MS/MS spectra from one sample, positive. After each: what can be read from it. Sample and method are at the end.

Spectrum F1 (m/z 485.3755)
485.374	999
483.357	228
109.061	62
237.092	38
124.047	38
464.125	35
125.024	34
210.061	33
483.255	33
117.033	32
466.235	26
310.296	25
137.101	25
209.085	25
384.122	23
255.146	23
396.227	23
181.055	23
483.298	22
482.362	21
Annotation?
Ranked ion formulas (unconfirmed): C30H49N2O3+ (score 0.10, explains 31%). By mass alone: 125.024 C6H5O3+. It comes off at 4.3 min.

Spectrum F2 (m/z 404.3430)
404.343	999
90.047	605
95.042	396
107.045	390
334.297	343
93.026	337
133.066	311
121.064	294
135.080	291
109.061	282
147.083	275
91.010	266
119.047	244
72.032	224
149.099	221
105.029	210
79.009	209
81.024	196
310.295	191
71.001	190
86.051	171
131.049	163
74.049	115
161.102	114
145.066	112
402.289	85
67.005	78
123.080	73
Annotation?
By mass alone: 135.080 C9H11O+, 131.049 C9H7O+, 123.080 C8H11O+. It comes off at 4.3 min.

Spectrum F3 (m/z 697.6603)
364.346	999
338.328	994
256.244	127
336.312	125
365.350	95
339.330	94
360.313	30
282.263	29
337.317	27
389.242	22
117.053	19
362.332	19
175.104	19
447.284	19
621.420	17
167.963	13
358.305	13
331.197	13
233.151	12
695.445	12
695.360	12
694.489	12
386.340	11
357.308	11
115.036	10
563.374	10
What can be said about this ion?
Ranked ion formulas (unconfirmed): C46H85N2O2+ (score 0.12, explains 42%). It comes off at 4.4 min.

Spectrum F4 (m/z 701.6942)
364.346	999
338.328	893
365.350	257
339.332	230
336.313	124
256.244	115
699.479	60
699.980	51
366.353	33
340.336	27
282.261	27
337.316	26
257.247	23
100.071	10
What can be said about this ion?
Ranked ion formulas (unconfirmed): C46H89N2O2+ (score 0.18, explains 49%). It comes off at 4.4 min.

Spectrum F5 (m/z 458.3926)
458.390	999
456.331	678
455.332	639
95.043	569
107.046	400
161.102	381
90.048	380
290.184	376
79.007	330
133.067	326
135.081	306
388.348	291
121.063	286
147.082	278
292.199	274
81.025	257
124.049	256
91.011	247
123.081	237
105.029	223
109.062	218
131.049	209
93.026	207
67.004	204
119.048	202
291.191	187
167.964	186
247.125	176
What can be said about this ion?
By mass alone: 123.081 C8H11O+. It comes off at 4.8 min.

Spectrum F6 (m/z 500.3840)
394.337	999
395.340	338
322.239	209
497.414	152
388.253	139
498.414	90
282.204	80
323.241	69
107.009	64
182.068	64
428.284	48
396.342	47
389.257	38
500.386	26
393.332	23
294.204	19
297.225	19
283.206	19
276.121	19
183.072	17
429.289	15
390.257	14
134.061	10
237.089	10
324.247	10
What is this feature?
Ranked ion formulas (unconfirmed): C26H56NNaO4P+ (score 0.18, explains 43%). It comes off at 5.1 min.

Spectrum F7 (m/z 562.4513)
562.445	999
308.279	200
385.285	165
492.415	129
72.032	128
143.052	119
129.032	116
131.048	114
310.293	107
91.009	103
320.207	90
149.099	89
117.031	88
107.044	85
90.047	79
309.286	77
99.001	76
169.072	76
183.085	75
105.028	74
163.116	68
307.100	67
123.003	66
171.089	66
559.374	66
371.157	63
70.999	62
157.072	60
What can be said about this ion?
By mass alone: 169.072 C6H9N4O2+. It comes off at 5.3 min.

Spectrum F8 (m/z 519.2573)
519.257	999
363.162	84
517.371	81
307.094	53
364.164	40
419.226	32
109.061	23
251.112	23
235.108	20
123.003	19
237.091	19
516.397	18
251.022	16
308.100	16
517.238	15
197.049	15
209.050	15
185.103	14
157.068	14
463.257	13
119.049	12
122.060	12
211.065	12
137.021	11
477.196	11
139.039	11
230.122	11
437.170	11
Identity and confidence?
By mass alone: 139.039 C7H7O3+, 122.060 C7H8NO+. It comes off at 5.8 min.

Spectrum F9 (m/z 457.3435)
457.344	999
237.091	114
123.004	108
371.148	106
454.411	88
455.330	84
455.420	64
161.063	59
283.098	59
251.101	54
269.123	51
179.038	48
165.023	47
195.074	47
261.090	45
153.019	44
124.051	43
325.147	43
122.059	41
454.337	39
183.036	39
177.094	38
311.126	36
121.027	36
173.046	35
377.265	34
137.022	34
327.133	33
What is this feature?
Tentative composition C28H45N2O3+. It comes off at 6.1 min.

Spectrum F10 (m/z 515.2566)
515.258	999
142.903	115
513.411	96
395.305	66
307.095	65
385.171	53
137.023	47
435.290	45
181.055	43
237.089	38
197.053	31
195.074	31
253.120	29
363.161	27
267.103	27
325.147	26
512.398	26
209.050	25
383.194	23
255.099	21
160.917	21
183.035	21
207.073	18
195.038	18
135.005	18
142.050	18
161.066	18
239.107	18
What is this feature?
Precursor loses HPO3 to 435.290. By mass alone: 142.050 C6H8NO3+. It comes off at 6.1 min.

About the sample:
Organism: Pseudo-nitzschia multistriata
Instrument: impact HD
Sample metadata: material: culture supernatant (exometabolome); extract: methanol; C18 solid phase extraction
Study: Pseudo-nitzschia multistriata
Tags: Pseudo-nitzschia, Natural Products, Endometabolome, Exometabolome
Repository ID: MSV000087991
